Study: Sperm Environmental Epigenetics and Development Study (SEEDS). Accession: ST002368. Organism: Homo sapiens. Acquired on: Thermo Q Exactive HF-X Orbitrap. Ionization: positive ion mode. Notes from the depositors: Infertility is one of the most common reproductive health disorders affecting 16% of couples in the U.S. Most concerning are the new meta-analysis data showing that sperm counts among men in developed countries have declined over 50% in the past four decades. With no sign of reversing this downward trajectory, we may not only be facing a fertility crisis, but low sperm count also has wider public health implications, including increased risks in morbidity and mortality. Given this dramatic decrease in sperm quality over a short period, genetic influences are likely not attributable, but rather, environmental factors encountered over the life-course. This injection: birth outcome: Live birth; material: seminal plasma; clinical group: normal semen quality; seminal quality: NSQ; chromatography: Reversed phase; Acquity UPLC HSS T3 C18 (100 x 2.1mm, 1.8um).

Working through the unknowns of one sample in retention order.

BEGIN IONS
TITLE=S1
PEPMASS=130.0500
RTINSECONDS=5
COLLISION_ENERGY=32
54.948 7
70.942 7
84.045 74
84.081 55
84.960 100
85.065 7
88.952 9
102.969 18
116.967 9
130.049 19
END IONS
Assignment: Composition C5H8NO3+; not identified further. The spectrum may be mixed.

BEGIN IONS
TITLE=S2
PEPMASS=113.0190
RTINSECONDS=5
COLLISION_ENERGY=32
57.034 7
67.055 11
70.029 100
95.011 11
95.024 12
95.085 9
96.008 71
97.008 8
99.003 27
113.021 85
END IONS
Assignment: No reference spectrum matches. Formula: undetermined. The spectrum may be mixed.

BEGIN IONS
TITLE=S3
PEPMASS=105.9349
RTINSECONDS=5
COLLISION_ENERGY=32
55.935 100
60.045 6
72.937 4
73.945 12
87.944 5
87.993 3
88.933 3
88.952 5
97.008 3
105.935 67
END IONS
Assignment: Likely inorganic or metal-containing ion.

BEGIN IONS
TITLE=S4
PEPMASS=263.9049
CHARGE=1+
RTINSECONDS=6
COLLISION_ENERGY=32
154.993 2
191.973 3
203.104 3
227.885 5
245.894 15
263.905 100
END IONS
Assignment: Likely inorganic or metal-containing ion. The spectrum may be mixed.

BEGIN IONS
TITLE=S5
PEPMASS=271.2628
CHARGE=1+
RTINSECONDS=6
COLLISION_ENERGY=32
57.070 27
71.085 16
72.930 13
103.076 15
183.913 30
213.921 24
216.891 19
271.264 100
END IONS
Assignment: C17H35O2+; most likely C17H34O2 as [M+H]+. No structure assigned. The spectrum may be mixed.

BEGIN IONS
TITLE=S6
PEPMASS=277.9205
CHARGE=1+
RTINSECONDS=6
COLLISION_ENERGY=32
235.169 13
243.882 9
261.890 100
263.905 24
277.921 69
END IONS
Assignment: Likely inorganic or metal-containing ion.

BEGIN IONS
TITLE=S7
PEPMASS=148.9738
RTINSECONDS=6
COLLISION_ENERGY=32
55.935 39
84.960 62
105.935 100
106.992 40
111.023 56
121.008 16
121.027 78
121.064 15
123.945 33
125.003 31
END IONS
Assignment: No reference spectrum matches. Formula: undetermined. The spectrum may be mixed.

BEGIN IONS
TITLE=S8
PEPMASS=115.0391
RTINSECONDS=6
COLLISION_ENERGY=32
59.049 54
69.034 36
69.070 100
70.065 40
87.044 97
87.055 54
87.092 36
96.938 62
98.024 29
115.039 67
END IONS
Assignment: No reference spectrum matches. Formula: undetermined. Precursor loses CO to 87.044, CH2O2 to 69.034. Small ions: 87.044 C4H7O2+, 69.034 C4H5O+, 59.049 C3H7O+. The spectrum may be mixed.
